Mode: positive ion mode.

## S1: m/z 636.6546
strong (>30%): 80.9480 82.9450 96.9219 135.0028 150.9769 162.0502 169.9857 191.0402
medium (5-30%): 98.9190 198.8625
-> Likely inorganic or metal-containing ion. RT 17 s.

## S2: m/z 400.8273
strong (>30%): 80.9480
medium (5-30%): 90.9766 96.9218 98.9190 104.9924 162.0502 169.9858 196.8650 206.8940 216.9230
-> Likely inorganic or metal-containing ion. RT 17 s.

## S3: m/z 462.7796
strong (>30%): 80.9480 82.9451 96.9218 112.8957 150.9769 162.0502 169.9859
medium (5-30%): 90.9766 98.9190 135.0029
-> Likely inorganic or metal-containing ion. RT 17 s.
